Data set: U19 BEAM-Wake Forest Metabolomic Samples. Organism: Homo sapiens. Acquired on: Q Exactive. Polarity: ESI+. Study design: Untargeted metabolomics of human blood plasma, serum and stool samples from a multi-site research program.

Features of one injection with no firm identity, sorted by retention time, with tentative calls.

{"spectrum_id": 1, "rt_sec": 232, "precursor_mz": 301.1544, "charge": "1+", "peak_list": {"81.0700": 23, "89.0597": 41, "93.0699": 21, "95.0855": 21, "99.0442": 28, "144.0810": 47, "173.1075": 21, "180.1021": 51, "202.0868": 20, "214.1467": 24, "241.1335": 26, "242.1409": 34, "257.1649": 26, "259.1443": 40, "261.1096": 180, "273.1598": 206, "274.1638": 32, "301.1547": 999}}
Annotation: Neutral losses: CO to 273.1598, C2H2O to 259.1443, CO2 to 257.1649, C2H4O2 to 241.1335. By mass alone: 173.1075 C11H13N2+, 144.0810 C10H10N+, 99.0442 C5H7O2+, 95.0855 C7H11+, 93.0699 C7H9+, 89.0597 C4H9O2+, 81.0700 C6H9+. Possible markers: 89.0597 (polyethylene glycol unit). Formula: undetermined. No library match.

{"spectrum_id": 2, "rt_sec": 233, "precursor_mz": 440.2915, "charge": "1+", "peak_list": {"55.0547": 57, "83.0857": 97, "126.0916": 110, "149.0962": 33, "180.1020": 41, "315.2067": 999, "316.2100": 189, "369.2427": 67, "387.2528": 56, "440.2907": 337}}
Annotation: By mass alone: 126.0916 C7H12NO+, 83.0857 C6H11+, 55.0547 C4H7+. Ranked ion formulas (unconfirmed): C26H38N3O3+ (score 0.20, explains 91%). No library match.

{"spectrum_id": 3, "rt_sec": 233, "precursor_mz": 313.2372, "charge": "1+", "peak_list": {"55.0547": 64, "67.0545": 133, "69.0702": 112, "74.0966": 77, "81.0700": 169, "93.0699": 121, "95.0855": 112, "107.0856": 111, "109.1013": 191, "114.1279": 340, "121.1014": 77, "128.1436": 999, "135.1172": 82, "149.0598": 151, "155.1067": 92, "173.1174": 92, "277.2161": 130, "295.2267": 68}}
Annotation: Likely formula C18H32O4 ([M+H]+, ion C18H33O4+). Some main peaks are unassigned, so the spectrum may be mixed.

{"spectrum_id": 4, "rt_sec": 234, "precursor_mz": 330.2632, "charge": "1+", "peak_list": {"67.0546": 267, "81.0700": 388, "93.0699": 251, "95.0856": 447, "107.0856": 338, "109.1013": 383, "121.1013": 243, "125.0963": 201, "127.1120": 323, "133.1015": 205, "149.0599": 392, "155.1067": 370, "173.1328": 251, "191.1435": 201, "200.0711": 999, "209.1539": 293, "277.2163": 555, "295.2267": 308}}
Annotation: Likely formula C18H32O4 ([M+NH4]+, ion C18H36NO4+).
Peaks: 295.2267 = C18H31O3+; 277.2163 = C18H29O2+; 173.1328 = C13H17+; 155.1067 = C9H15O2+; 149.0599 = C9H9O2+; 133.1015 = C10H13+; 127.1120 = C8H15O+; 125.0963 = C8H13O+; 121.1013 = C9H13+; 109.1013 = C8H13+; 107.0856 = C8H11+; 95.0856 = C7H11+; 93.0699 = C7H9+; 81.0700 = C6H9+; 67.0546 = C5H7+

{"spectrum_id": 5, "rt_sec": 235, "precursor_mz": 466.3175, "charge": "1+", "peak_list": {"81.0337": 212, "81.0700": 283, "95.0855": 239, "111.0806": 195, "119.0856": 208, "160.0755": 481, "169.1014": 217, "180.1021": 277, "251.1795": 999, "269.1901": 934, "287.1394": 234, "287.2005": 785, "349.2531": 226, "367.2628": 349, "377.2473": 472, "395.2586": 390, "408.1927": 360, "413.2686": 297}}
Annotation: Ion formula probably C26H44NO6+.
Peaks: 413.2686 = C26H37O4+; 395.2586 = C26H35O3+; 377.2473 = C26H33O2+; 367.2628 = C25H35O2+; 349.2531 = C25H33O+; 287.2005 = C19H27O2+; 251.1795 = C19H23+; 180.1021 = C10H14NO2+; 169.1014 = C13H13+; 160.0755 = C10H10NO+; 119.0856 = C9H11+; 111.0806 = C7H11O+; 95.0855 = C7H11+; 81.0700 = C6H9+; 81.0337 = C5H5O+

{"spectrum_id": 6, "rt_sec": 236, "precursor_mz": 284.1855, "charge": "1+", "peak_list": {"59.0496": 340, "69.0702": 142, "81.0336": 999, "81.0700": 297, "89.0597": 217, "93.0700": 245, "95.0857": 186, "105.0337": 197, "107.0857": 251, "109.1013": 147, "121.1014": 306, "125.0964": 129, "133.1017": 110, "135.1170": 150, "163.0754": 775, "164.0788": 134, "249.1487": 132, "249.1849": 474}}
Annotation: Likely formula C15H22O4 ([M+NH4]+, ion C15H26NO4+).
Peaks: 249.1487 = C15H21O3+; 135.1170 = C10H15+; 133.1017 = C10H13+; 125.0964 = C8H13O+; 121.1014 = C9H13+; 109.1013 = C8H13+; 107.0857 = C8H11+; 105.0337 = C7H5O+; 95.0857 = C7H11+; 93.0700 = C7H9+; 81.0700 = C6H9+; 81.0336 = C5H5O+; 69.0702 = C5H9+; 59.0496 = C3H7O+

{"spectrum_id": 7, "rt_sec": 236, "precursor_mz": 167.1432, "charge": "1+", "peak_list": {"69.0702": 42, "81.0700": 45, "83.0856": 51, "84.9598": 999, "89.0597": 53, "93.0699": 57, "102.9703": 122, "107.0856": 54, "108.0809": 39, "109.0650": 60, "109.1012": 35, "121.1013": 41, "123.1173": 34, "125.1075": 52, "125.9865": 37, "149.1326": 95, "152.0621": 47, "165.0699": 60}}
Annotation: Likely formula C11H18O ([M+H]+, ion C11H19O+).

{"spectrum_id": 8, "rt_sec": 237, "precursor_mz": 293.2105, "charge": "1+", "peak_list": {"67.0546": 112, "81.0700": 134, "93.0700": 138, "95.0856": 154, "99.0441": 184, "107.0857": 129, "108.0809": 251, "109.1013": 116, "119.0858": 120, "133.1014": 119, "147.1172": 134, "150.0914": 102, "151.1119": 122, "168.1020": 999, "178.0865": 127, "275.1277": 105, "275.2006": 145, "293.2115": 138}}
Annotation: Ion formula C18H29O3+; adduct and structure open.
Peaks: 293.2115 = precursor; 275.2006 = C18H27O2+; 151.1119 = C10H15O+; 147.1172 = C11H15+; 133.1014 = C10H13+; 119.0858 = C9H11+; 109.1013 = C8H13+; 107.0857 = C8H11+; 99.0441 = C5H7O2+; 95.0856 = C7H11+; 93.0700 = C7H9+; 81.0700 = C6H9+; 67.0546 = C5H7+

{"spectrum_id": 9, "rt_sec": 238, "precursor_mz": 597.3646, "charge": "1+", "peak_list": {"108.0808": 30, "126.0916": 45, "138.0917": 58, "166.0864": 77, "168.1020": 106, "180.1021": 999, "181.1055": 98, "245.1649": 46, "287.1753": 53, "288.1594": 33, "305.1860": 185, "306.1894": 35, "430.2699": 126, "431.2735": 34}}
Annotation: Tentatively Stercobilinogen, CCC1C(=O)NC(Cc2[nH]c(Cc3[nH]c(CC4NC(=O)C(C)C4CC)c(C)c3CCC(=O)O)c(CCC(=O)O)c2C)C1C (C33H48N4O6, [M+H]+). Class: Tetrapyrroles and derivatives.
Candidates for C33H48N4O6 [M+H]+, with the chance of each: Stercobilinogen, CCC1C(=O)NC(Cc2[nH]c(Cc3[nH]c(CC4NC(=O)C(C)C4CC)c(C)c3CCC(=O)O)c(CCC(=O)O)c2C)C1C, p=0.60; other, p=0.40
Peaks: 430.2699 = C24H36N3O4+; 305.1860 = C17H25N2O3+; 287.1753 = C17H23N2O2+; 245.1649 = C15H21N2O+; 180.1021 = C10H14NO2+; 168.1020 = C9H14NO2+; 166.0864 = C9H12NO2+; 138.0917 = C8H12NO+; 126.0916 = C7H12NO+

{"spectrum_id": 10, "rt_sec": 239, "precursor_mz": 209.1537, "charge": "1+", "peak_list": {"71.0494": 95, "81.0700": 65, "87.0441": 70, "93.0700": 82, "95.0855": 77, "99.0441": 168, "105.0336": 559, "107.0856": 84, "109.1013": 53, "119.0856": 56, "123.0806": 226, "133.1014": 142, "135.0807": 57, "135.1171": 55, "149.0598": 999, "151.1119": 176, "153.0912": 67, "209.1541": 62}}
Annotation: Likely formula C13H20O2 ([M+H]+, ion C13H21O2+).
Candidates for C13H20O2 [M+H]+, with the chance of each: CC(=O)C=CC12OC1(C)CCCC2(C)C, p=0.13; CC1=CC(=O)CC(C)(C)C1C=CC(C)O, p=0.06; other, p=0.81
Peaks: 209.1541 = precursor; 153.0912 = C9H13O2+; 151.1119 = C10H15O+; 135.1171 = C10H15+; 135.0807 = C9H11O+; 133.1014 = C10H13+; 123.0806 = C8H11O+; 119.0856 = C9H11+; 109.1013 = C8H13+; 107.0856 = C8H11+; 105.0336 = C7H5O+; 99.0441 = C5H7O2+; 95.0855 = C7H11+; 93.0700 = C7H9+; 87.0441 = C4H7O2+; 81.0700 = C6H9+; 71.0494 = C4H7O+

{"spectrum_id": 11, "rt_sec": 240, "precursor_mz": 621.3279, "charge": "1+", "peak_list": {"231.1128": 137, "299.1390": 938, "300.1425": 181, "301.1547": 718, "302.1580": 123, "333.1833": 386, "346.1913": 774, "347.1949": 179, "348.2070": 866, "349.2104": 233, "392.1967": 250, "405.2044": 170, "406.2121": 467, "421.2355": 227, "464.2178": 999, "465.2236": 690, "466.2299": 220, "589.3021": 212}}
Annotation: Likely formula C34H44N4O7 ([M+H]+, ion C34H45N4O7+).
Peaks: 589.3021 = C33H41N4O6+; 464.2178 = C26H30N3O5+; 421.2355 = C25H31N3O3+•; 406.2121 = C24H28N3O3+; 405.2044 = C24H27N3O3+•; 392.1967 = C23H26N3O3+; 348.2070 = C22H26N3O+; 346.1913 = C22H24N3O+; 333.1833 = C21H23N3O+•; 301.1547 = C17H21N2O3+; 299.1390 = C17H19N2O3+; 231.1128 = C13H15N2O2+

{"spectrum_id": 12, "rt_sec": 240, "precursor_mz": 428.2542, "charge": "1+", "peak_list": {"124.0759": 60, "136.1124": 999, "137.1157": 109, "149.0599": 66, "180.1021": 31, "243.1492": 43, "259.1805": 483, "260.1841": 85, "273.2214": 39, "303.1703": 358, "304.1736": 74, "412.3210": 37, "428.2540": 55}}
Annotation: Ranked ion formulas (unconfirmed): C24H34N3O4+ (score 0.61, explains 81%). The first would be C24H33N3O4 as [M+H]+. Assuming C24H34N3O4+: main product ions: 303.1703 C17H23N2O3+, 259.1805 C16H23N2O+, 243.1492 C15H19N2O+, 149.0599 C9H9O2+, 136.1124 C9H14N+, 124.0759 C7H10NO+. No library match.

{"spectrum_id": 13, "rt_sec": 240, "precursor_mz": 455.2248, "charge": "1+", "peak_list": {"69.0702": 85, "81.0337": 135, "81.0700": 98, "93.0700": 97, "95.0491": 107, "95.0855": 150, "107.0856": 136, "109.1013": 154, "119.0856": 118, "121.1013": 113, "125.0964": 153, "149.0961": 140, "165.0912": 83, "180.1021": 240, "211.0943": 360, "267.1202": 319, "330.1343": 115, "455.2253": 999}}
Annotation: By mass alone: 149.0961 C10H13O+, 125.0964 C8H13O+, 121.1013 C9H13+, 119.0856 C9H11+, 109.1013 C8H13+, 107.0856 C8H11+, 95.0855 C7H11+, 95.0491 C6H7O+, 93.0700 C7H9+, 81.0700 C6H9+, 81.0337 C5H5O+, 69.0702 C5H9+. Formula: undetermined. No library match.

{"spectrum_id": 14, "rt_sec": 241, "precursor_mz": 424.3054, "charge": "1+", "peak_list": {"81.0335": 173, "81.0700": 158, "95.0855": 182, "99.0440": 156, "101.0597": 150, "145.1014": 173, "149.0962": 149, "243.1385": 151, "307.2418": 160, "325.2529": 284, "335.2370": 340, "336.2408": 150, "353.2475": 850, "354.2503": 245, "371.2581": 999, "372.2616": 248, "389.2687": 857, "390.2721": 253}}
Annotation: [M+NH4]+ of C24H38O5; probably CC(CCC(=O)O)C1CCC2C3C(=O)C(O)C4CC(O)CCC4(C)C3CCC12C or a near isomer. Class: Steroids and steroid derivatives.
Candidates for C24H38O5 [M+NH4]+, with the chance of each: CC(CCC(=O)O)C1CCC2C3C(=O)C(O)C4CC(O)CCC4(C)C3CCC12C, p=0.14; other, p=0.86
Peaks: 389.2687 = C24H37O4+; 371.2581 = C24H35O3+; 353.2475 = C24H33O2+; 335.2370 = C24H31O+; 325.2529 = C23H33O+; 307.2418 = C23H31+; 149.0962 = C10H13O+; 145.1014 = C11H13+; 101.0597 = C5H9O2+; 99.0440 = C5H7O2+; 95.0855 = C7H11+; 81.0700 = C6H9+; 81.0335 = C5H5O+

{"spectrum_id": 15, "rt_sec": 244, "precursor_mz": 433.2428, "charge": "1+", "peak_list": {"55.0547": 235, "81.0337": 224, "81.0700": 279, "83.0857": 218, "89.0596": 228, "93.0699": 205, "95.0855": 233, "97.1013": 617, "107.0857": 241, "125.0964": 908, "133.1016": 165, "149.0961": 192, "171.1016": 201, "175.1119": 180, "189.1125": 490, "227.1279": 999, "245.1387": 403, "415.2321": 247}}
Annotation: Ion formula probably C21H37O9+.
Peaks: 415.2321 = C21H35O8+; 245.1387 = C12H21O5+; 227.1279 = C12H19O4+; 189.1125 = C9H17O4+; 175.1119 = C12H15O+; 171.1016 = C9H15O3+; 149.0961 = C10H13O+; 133.1016 = C10H13+; 125.0964 = C8H13O+; 107.0857 = C8H11+; 97.1013 = C7H13+; 95.0855 = C7H11+; 93.0699 = C7H9+; 89.0596 = C4H9O2+; 83.0857 = C6H11+; 81.0700 = C6H9+; 81.0337 = C5H5O+; 55.0547 = C4H7+

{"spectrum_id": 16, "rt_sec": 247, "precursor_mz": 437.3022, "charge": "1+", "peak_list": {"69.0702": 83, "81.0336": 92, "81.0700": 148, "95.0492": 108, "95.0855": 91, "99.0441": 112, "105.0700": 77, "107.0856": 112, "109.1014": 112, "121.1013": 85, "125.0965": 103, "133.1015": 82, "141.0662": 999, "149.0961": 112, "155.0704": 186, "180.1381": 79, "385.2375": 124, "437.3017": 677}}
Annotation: Ion formula probably C24H41N2O5+. This scan alone may not settle the call.
Peaks: 437.3017 = precursor; 180.1381 = C11H18NO+; 155.0704 = C8H11O3+; 149.0961 = C10H13O+; 141.0662 = C6H9N2O2+; 133.1015 = C10H13+; 125.0965 = C8H13O+; 121.1013 = C9H13+; 109.1014 = C8H13+; 107.0856 = C8H11+; 105.0700 = C8H9+; 99.0441 = C5H7O2+; 95.0855 = C7H11+; 95.0492 = C6H7O+; 81.0700 = C6H9+; 81.0336 = C5H5O+; 69.0702 = C5H9+

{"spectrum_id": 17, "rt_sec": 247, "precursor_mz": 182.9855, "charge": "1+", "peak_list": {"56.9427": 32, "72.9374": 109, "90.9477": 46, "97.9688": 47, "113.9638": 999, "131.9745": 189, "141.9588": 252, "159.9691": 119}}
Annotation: Likely inorganic or metal-containing ion.

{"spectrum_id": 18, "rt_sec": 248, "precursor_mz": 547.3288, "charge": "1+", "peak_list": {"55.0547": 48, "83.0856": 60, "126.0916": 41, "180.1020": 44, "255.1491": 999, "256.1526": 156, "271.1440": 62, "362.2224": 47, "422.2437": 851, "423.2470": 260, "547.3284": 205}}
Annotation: Likely formula C32H42N4O4 ([M+H]+, ion C32H43N4O4+). Class: Tetrapyrroles and derivatives.
Peaks: 547.3284 = precursor; 422.2437 = C25H32N3O3+; 362.2224 = C23H28N3O+; 271.1440 = C16H19N2O2+; 255.1491 = C16H19N2O+; 180.1020 = C10H14NO2+; 126.0916 = C7H12NO+; 83.0856 = C6H11+; 55.0547 = C4H7+

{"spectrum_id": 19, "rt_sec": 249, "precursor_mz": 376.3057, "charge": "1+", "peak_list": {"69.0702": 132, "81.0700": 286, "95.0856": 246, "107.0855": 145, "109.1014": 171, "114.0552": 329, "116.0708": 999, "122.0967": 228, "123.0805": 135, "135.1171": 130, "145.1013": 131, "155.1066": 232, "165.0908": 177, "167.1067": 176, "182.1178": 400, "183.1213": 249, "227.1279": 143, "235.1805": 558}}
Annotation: Ion formula probably C20H42NO5+.
Peaks: 182.1178 = C10H16NO2+; 167.1067 = C10H15O2+; 165.0908 = C10H13O2+; 155.1066 = C9H15O2+; 145.1013 = C11H13+; 135.1171 = C10H15+; 123.0805 = C8H11O+; 109.1014 = C8H13+; 107.0855 = C8H11+; 95.0856 = C7H11+; 81.0700 = C6H9+; 69.0702 = C5H9+

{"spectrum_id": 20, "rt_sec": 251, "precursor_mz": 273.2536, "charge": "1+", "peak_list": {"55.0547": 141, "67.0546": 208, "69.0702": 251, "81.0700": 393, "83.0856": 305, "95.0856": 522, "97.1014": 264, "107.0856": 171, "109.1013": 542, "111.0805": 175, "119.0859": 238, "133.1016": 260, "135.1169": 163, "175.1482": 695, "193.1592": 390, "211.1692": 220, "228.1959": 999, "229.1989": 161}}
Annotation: Ion formula probably C15H33N2O2+. This spectrum alone may not be enough to confirm it.
Peaks: 228.1959 = C13H26NO2+; 135.1169 = C10H15+; 133.1016 = C10H13+; 119.0859 = C9H11+; 111.0805 = C7H11O+; 109.1013 = C8H13+; 107.0856 = C8H11+; 97.1014 = C7H13+; 95.0856 = C7H11+; 83.0856 = C6H11+; 81.0700 = C6H9+; 69.0702 = C5H9+; 67.0546 = C5H7+; 55.0547 = C4H7+

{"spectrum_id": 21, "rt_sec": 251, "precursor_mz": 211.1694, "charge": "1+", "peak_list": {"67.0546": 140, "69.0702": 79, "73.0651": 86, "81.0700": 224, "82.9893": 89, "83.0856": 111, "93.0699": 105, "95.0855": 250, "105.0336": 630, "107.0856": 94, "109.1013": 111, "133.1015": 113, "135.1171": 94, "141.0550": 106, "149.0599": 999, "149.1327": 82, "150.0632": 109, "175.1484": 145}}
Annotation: Likely formula C13H22O2 ([M+H]+, ion C13H23O2+).

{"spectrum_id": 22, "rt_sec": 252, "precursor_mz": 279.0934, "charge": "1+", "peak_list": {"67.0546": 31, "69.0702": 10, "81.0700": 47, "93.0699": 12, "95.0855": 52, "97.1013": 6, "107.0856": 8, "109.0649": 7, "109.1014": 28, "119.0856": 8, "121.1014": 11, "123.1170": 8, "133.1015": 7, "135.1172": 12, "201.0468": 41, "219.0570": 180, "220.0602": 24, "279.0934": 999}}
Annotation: Ion formula C18H16OP+; adduct and structure open.

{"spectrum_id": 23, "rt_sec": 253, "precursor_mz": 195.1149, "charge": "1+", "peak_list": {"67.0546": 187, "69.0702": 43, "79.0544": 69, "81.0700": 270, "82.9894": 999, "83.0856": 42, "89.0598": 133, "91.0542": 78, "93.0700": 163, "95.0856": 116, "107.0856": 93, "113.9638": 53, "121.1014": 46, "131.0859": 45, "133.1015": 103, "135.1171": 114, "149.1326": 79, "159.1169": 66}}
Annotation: Ion formula probably C8H20O3P+. This spectrum alone may not be enough to confirm it.
Peaks: 107.0856 = C8H11+; 95.0856 = C7H11+; 93.0700 = C7H9+; 91.0542 = C7H7+; 83.0856 = C6H11+; 82.9894 = H4O3P+; 81.0700 = C6H9+; 79.0544 = C6H7+; 69.0702 = C5H9+; 67.0546 = C5H7+

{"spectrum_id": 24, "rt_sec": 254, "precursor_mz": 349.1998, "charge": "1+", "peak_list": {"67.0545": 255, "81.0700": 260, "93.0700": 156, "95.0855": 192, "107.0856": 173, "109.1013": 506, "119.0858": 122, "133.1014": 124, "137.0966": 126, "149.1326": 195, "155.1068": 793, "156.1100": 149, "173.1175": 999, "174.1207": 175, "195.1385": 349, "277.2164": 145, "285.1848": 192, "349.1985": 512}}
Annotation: Ion formula probably C18H30NaO5+.
Peaks: 349.1985 = precursor; 195.1385 = C12H19O2+; 173.1175 = C9H17O3+; 155.1068 = C9H15O2+; 149.1326 = C11H17+; 137.0966 = C9H13O+; 133.1014 = C10H13+; 119.0858 = C9H11+; 109.1013 = C8H13+; 107.0856 = C8H11+; 95.0855 = C7H11+; 93.0700 = C7H9+; 81.0700 = C6H9+; 67.0545 = C5H7+

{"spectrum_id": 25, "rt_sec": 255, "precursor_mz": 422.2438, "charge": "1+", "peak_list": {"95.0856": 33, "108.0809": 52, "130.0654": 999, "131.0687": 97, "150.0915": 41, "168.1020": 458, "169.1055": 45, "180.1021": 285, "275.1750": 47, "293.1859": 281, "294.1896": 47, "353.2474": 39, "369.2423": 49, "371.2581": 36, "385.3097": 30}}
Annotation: Likely formula C25H31N3O3 ([M+H]+, ion C25H32N3O3+).
Peaks: 293.1859 = C16H25N2O3+; 275.1750 = C16H23N2O2+; 180.1021 = C10H14NO2+; 168.1020 = C9H14NO2+; 150.0915 = C9H12NO+; 130.0654 = C9H8N+; 108.0809 = C7H10N+
